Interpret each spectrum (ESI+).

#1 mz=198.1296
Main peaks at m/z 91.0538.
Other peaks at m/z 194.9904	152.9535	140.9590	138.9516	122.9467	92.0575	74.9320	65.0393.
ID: The ion is C14H16N+. A better scan would help confirm this. Observed at 216 s.
Peak assignments: 91.0538: C7H7+; 65.0393: C5H5+

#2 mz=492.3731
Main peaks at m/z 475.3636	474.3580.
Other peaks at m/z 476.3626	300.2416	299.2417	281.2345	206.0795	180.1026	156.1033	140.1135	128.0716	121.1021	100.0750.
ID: C29H50NO5+; most likely C29H49NO5 as [M+H]+. No structure assigned. Observed at 253 s.
Peak assignments: 474.3580: C29H48NO4+; 180.1026: C10H14NO2+; 128.0716: C6H10NO2+; 100.0750: C5H10NO+

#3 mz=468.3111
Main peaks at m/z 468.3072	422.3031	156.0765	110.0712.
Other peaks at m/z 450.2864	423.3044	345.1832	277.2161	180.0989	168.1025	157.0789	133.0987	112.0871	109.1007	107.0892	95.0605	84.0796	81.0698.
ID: The ion is C24H42N3O6+. A better scan would help confirm this. Observed at 260 s.
Peak assignments: 468.3072: C24H42N3O6+ (precursor); 422.3031: C23H40N3O4+; 277.2161: C18H29O2+; 180.0989: C5H14N3O4+; 168.1025: C9H14NO2+; 156.0765: C6H10N3O2+; 133.0987: C5H13N2O2+; 112.0871: C5H10N3+; 110.0712: C5H8N3+; 109.1007: C8H13+; 95.0605: C5H7N2+; 84.0796: C5H10N+; 81.0698: C6H9+
Ranked candidates for C24H41N3O6 [M+H]+: O=C(O)CCCCCCCCCCCCCCCC(O)C(=O)NC(Cc1cnc[nH]1)C(=O)O (in silico) 8%; CCCCCCCCC1OOC(CCCCCCCC(=O)NC(Cc2cnc[nH]2)C(=O)O)O1 (in silico) 4%; none of these 88%

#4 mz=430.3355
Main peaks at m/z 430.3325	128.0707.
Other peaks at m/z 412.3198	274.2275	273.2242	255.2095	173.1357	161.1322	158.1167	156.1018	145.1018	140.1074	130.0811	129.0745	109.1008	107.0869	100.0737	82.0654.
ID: C27H44NO3+; most likely C27H43NO3 as [M+H]+. No structure assigned. Observed at 269 s.
Peak assignments: 430.3325: C27H44NO3+ (precursor); 412.3198: C27H42NO2+; 273.2242: C19H29O+; 255.2095: C19H27+; 161.1322: C12H17+; 156.1018: C8H14NO2+; 145.1018: C11H13+; 140.1074: C8H14NO+; 128.0707: C6H10NO2+; 107.0869: C8H11+

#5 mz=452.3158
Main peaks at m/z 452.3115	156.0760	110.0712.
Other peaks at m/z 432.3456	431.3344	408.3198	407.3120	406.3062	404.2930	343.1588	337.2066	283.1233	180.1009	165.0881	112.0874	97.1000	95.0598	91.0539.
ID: C24H42N3O5+; most likely C24H41N3O5 as [M+H]+. No structure assigned. A better scan would help confirm this. Observed at 281 s.
Peak assignments: 452.3115: C24H42N3O5+ (precursor); 408.3198: C23H42N3O3+; 406.3062: C23H40N3O3+; 404.2930: C23H38N3O3+; 180.1009: C10H14NO2+; 165.0881: C5H13N2O4+; 156.0760: C6H10N3O2+; 112.0874: C5H10N3+; 110.0712: C5H8N3+; 97.1000: C7H13+; 95.0598: C5H7N2+; 91.0539: C7H7+
Ranked candidates for C24H41N3O5 [M+H]+: O=C(O)CCCCCCCCCCCCCCCCC(=O)NC(Cc1cnc[nH]1)C(=O)O (in silico) 9%; O=C(CCCCCCCC1OC1CCCCCCCCO)NC(Cc1cnc[nH]1)C(=O)O (in silico) 3%; none of these 88%

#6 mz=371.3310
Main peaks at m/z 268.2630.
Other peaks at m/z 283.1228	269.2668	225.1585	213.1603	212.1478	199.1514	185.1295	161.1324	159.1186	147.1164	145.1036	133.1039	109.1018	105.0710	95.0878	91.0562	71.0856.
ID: Best ion formula, uncertain: C21H43N2O3+. A better scan would help confirm this. Observed at 362 s.
Peak assignments: 268.2630: C17H34NO+; 213.1603: C11H21N2O2+; 185.1295: C9H17N2O2+; 161.1324: C12H17+; 159.1186: C12H15+; 147.1164: C11H15+; 109.1018: C8H13+; 105.0710: C8H9+; 91.0562: C7H7+; 71.0856: C5H11+

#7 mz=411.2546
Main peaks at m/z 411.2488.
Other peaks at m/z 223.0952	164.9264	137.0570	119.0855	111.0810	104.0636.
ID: Best ion formula, uncertain: C24H36NaO4+. A better scan would help confirm this. Observed at 365 s.
Peak assignments: 411.2488: C24H36NaO4+ (precursor); 137.0570: C6H10NaO2+; 119.0855: C9H11+; 111.0810: C7H11O+
Ranked candidates for C24H36O4 [M+Na]+: 3,12-Diketocholanic acid, CC(CCC(=O)O)C1CCC2C3CCC4CC(=O)CCC4(C)C3CC(=O)C12C 25%; none of these 75%

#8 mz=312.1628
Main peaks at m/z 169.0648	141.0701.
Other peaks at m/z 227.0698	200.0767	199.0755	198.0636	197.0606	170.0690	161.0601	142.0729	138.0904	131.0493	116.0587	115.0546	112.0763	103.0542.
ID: Best ion formula, uncertain: C16H26NO3S+. Observed at 383 s.
Peak assignments: 169.0648: C12H9O+; 161.0601: C10H9O2+; 141.0701: C11H9+; 138.0904: C8H12NO+; 131.0493: C9H7O+; 115.0546: C9H7+; 103.0542: C8H7+

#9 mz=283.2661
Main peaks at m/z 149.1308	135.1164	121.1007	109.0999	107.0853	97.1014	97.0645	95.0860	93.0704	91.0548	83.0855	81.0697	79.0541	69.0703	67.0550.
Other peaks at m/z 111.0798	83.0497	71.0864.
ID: Best ion formula, uncertain: C18H35O2+. A better scan would help confirm this. Observed at 451 s.
Peak assignments: 149.1308: C11H17+; 135.1164: C10H15+; 121.1007: C9H13+; 111.0798: C7H11O+; 109.0999: C8H13+; 107.0853: C8H11+; 97.1014: C7H13+; 97.0645: C6H9O+; 95.0860: C7H11+; 93.0704: C7H9+; 91.0548: C7H7+; 83.0855: C6H11+; 83.0497: C5H7O+; 81.0697: C6H9+; 79.0541: C6H7+; 71.0864: C5H11+; 69.0703: C5H9+; 67.0550: C5H7+

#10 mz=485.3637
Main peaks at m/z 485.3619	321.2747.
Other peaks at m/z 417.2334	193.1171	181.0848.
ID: C29H50NaO4+; most likely C29H50O4 as [M+Na]+. No structure assigned. Class: Prenol lipids. Another ion of the same compound would help confirm this. Observed at 458 s.
Peak assignments: 485.3619: C29H50NaO4+ (precursor); 321.2747: C19H38NaO2+

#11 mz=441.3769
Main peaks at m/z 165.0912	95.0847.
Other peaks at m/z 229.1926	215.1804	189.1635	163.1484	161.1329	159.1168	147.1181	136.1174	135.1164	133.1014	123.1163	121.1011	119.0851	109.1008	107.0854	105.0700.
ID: The ion is C30H49O2+. A better scan would help confirm this. Observed at 462 s.
Peak assignments: 229.1926: C17H25+; 215.1804: C16H23+; 189.1635: C14H21+; 165.0912: C10H13O2+; 163.1484: C12H19+; 161.1329: C12H17+; 159.1168: C12H15+; 147.1181: C11H15+; 135.1164: C10H15+; 133.1014: C10H13+; 123.1163: C9H15+; 121.1011: C9H13+; 119.0851: C9H11+; 109.1008: C8H13+; 107.0854: C8H11+; 105.0700: C8H9+; 95.0847: C7H11+
Ranked candidates for C30H48O2 [M+H]+: allobetulone, CC1(C)CCC23CCC4(C)C(CCC5C6(C)CCC(=O)C(C)(C)C6CCC54C)C2C1OC3 6%; Betulinaldehyde, C=C(C)C1CCC2(C=O)CCC3(C)C(CCC4C5(C)CCC(O)C(C)(C)C5CCC43C)C12 4%; CC1(C)CCC23CCC4(C)C(CCC5C6(C)C(=O)CCC(C)(C)C6CCC54C)C2C1OC3 3%; C=C(C=O)C1CCC2(C)CCC3(C)C(CCC4C5(C)CCC(O)C(C)(C)C5CCC43C)C12 3%; none of these 84%

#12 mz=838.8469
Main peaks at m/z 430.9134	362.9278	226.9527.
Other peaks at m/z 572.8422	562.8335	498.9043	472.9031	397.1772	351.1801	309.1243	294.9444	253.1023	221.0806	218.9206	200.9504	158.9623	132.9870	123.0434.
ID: Likely salt cluster ion: C12H8O20F6Na11+. Observed at 667 s.

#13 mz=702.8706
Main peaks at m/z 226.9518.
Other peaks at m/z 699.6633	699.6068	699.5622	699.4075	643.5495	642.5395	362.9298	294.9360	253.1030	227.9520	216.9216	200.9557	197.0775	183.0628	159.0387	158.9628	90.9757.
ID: Likely salt cluster ion: C10O10F15Na6+. Observed at 672 s.

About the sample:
Organism or sample type: Homo sapiens
Mass spectrometer: maXis
Material: feces
Clinical group: Crohn's disease
Study: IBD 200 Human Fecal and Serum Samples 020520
